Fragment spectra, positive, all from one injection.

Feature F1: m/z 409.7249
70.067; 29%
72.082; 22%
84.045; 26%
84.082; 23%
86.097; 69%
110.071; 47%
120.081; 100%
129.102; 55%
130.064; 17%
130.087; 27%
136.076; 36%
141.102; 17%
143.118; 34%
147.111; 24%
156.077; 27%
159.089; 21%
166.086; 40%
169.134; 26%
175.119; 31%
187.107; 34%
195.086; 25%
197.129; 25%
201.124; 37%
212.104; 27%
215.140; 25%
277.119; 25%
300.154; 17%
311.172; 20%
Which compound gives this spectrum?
Low-mass fragments fit 169.134 C9H17N2O+, 156.077 C6H10N3O2+, 143.118 C7H15N2O+, 141.102 C7H13N2O+, 136.076 C8H10NO+, 110.071 C5H8N3+, 86.097 C5H12N+, 84.045 C4H6NO+. No formula scored well. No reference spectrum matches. Retention 200 s.

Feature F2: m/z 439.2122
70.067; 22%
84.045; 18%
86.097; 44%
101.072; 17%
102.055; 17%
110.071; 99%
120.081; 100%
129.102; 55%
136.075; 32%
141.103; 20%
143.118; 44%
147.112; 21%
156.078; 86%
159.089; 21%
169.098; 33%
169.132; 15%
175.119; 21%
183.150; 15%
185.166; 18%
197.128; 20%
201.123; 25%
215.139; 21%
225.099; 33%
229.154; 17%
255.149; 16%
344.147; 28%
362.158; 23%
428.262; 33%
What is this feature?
Low-mass fragments fit 147.112 C6H15N2O2+, 143.118 C7H15N2O+, 141.103 C7H13N2O+, 110.071 C5H8N3+, 102.055 C4H8NO2+, 86.097 C5H12N+, 84.045 C4H6NO+. No formula scored well. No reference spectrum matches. Retention 221 s.

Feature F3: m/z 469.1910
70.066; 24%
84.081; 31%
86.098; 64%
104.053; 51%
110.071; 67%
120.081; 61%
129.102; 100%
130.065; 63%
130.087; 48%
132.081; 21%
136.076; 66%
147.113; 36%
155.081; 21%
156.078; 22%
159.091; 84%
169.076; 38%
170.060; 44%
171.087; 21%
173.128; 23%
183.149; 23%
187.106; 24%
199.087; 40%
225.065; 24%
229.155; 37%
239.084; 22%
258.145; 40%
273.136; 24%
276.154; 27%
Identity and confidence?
Low-mass fragments fit 173.128 C8H17N2O2+, 159.091 C10H11N2+, 147.113 C6H15N2O2+, 136.076 C8H10NO+, 130.087 C6H12NO2+, 130.065 C9H8N+, 110.071 C5H8N3+, 84.081 C5H10N+. Formula candidates: C24H29N4O4S+, score 0.13. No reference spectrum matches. Retention 194 s.

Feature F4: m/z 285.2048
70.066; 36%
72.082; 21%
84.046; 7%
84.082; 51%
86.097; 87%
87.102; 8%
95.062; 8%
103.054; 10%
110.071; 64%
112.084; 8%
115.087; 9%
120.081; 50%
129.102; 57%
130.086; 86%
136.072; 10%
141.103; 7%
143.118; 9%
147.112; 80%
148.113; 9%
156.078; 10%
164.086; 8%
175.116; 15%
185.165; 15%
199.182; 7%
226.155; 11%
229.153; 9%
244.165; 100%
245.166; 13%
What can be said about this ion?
Low-mass fragments fit 110.071 C5H8N3+. No formula scored well. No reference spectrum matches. Retention 204 s.

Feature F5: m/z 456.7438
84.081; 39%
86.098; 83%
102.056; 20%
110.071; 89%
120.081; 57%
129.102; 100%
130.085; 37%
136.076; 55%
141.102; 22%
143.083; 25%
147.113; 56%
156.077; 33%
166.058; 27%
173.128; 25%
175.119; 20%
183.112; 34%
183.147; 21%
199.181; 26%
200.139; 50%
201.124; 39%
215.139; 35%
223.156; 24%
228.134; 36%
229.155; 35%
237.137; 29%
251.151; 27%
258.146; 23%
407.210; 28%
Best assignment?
Low-mass fragments fit 156.077 C6H10N3O2+, 147.113 C6H15N2O2+, 141.102 C7H13N2O+, 136.076 C8H10NO+, 110.071 C5H8N3+, 84.081 C5H10N+. No formula scored well. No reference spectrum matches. Retention 198 s.

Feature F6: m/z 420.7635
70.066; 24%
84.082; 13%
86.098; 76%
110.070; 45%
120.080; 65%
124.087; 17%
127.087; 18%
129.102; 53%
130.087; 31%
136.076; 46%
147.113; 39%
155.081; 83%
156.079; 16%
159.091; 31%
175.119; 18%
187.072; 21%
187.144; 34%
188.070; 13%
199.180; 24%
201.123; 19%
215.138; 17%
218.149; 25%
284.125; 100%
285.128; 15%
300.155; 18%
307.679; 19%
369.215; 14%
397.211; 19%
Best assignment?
Low-mass fragments fit 159.091 C10H11N2+, 155.081 C7H11N2O2+, 147.113 C6H15N2O2+, 136.076 C8H10NO+, 130.087 C6H12NO2+, 127.087 C6H11N2O+. No formula scored well. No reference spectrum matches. Retention 213 s.

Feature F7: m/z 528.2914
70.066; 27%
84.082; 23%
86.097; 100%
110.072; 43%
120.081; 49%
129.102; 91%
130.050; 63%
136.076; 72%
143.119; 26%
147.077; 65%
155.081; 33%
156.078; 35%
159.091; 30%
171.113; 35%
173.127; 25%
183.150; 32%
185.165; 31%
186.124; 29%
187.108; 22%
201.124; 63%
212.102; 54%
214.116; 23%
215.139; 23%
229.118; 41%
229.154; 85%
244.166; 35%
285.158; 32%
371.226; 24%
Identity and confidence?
Low-mass fragments fit 171.113 C8H15N2O2+, 159.091 C10H11N2+, 147.077 C5H11N2O3+, 136.076 C8H10NO+, 130.050 C5H8NO3+. No formula scored well. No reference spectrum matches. Retention 203 s.

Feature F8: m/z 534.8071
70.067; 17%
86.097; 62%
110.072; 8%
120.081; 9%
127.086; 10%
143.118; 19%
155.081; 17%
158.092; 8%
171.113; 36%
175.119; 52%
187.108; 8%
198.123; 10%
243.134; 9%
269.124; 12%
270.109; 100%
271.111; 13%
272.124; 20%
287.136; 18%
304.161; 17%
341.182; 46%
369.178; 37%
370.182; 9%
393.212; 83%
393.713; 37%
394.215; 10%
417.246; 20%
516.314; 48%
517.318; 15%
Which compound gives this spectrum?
Low-mass fragments fit 158.092 C6H12N3O2+, 155.081 C7H11N2O2+, 86.097 C5H12N+. No formula scored well. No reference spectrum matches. Retention 227 s.

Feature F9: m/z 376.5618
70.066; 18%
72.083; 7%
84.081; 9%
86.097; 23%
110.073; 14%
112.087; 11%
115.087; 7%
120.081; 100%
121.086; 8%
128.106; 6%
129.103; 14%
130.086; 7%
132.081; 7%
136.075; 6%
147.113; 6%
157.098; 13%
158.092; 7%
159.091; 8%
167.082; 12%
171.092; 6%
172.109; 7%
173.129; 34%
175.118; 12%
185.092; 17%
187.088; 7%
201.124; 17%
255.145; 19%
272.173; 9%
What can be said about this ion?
Low-mass fragments fit 173.129 C8H17N2O2+, 167.082 C8H11N2O2+, 147.113 C6H15N2O2+, 132.081 C9H10N+, 130.086 C6H12NO2+, 115.087 C5H11N2O+, 86.097 C5H12N+, 84.081 C5H10N+. No formula scored well. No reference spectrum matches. Retention 227 s.

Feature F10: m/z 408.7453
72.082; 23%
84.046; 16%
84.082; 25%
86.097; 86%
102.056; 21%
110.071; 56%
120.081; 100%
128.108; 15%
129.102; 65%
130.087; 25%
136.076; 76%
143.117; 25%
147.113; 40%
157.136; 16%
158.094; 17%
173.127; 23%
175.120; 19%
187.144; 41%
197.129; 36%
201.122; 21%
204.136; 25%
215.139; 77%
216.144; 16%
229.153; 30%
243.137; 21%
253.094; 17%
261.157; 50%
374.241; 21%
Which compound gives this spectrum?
Low-mass fragments fit 147.113 C6H15N2O2+, 136.076 C8H10NO+, 128.108 C7H14NO+, 110.071 C5H8N3+. No formula scored well. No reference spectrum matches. Retention 208 s.

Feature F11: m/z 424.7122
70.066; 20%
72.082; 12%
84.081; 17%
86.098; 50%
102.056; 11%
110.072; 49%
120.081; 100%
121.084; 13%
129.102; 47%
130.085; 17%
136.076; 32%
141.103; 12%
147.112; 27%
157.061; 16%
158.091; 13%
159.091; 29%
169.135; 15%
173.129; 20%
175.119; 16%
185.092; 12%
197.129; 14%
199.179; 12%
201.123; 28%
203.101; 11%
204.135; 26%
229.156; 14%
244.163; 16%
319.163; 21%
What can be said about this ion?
Low-mass fragments fit 173.129 C8H17N2O2+, 157.061 C6H9N2O3+, 147.112 C6H15N2O2+, 136.076 C8H10NO+, 84.081 C5H10N+. No formula scored well. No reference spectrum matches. Retention 205 s.

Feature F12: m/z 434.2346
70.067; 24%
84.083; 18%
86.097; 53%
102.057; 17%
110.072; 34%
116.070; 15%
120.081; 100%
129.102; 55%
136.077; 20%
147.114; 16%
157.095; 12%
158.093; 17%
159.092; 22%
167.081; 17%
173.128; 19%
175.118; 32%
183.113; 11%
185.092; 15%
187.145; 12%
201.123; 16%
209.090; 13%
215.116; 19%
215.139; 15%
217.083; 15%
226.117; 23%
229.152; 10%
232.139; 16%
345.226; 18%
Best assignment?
No formula scored well. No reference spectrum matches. Retention 226 s.

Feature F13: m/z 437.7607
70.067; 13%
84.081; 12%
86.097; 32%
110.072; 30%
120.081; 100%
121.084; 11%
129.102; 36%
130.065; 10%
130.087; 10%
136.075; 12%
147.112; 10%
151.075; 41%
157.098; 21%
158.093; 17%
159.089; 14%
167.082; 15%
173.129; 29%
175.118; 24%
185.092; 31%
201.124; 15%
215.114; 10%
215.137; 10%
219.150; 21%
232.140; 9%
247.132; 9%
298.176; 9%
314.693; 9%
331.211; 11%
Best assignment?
Low-mass fragments fit 173.129 C8H17N2O2+, 147.112 C6H15N2O2+, 130.087 C6H12NO2+, 130.065 C9H8N+, 84.081 C5H10N+. No formula scored well. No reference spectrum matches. Retention 226 s.

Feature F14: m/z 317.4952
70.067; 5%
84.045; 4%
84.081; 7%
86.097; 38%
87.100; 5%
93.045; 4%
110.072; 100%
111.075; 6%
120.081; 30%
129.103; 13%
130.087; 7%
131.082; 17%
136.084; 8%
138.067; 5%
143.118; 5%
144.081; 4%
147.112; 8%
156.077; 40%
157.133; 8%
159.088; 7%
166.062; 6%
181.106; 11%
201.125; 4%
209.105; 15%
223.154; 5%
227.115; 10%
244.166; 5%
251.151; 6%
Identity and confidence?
Low-mass fragments fit 86.097 C5H12N+, 84.081 C5H10N+. No formula scored well. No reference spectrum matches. Retention 207 s.

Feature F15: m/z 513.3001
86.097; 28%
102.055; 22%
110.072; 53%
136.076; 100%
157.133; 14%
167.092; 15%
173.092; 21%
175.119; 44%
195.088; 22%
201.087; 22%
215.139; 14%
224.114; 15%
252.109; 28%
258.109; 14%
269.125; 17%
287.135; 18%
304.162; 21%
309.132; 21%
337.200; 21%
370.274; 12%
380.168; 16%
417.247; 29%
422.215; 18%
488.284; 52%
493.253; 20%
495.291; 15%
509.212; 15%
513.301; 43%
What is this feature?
Low-mass fragments fit 173.092 C7H13N2O3+, 157.133 C8H17N2O+, 136.076 C8H10NO+, 102.055 C4H8NO2+. No formula scored well. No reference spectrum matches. Retention 215 s.

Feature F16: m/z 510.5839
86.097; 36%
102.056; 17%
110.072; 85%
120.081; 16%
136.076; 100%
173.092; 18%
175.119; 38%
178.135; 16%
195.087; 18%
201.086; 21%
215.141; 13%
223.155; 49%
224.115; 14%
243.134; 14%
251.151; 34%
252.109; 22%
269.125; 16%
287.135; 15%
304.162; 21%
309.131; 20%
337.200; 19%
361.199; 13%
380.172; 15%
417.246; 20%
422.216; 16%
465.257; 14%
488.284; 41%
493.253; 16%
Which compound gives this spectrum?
Low-mass fragments fit 173.092 C7H13N2O3+, 136.076 C8H10NO+. No formula scored well. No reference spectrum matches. Retention 216 s.

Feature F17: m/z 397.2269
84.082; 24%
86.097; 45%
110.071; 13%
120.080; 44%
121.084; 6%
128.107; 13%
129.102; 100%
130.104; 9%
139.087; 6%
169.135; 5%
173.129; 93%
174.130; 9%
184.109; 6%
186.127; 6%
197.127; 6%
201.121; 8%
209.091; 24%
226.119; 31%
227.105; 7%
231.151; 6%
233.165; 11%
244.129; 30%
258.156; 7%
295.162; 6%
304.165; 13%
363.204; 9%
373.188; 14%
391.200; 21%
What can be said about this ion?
Low-mass fragments fit 173.129 C8H17N2O2+, 139.087 C7H11N2O+, 128.107 C7H14NO+, 110.071 C5H8N3+, 86.097 C5H12N+. Formula candidates: C19H33N4O3S+, score 0.17. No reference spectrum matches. Retention 227 s.

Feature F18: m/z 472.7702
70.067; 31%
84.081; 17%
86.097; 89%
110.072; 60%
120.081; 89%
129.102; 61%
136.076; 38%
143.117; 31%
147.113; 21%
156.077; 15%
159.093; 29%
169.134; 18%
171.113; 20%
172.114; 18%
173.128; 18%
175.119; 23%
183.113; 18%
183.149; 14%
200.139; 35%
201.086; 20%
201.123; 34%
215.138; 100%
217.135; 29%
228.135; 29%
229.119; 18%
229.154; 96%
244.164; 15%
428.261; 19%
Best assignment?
Low-mass fragments fit 171.113 C8H15N2O2+, 169.134 C9H17N2O+, 156.077 C6H10N3O2+, 147.113 C6H15N2O2+, 136.076 C8H10NO+, 86.097 C5H12N+, 84.081 C5H10N+. No formula scored well. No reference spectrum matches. Retention 226 s.

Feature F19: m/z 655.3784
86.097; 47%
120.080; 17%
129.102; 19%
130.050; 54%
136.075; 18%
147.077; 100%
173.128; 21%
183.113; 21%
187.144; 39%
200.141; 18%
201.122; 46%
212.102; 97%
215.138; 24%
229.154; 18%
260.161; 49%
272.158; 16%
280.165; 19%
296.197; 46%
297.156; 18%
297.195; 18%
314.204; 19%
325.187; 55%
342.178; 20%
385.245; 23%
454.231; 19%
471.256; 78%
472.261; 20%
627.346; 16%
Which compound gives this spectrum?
Neutral losses: C2H4 to 627.346. Low-mass fragments fit 173.128 C8H17N2O2+, 147.077 C5H11N2O3+, 130.050 C5H8NO3+. No formula scored well. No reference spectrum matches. Retention 226 s.

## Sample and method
Organism or sample type: Mus musculus
Mass spectrometer: impact
Method: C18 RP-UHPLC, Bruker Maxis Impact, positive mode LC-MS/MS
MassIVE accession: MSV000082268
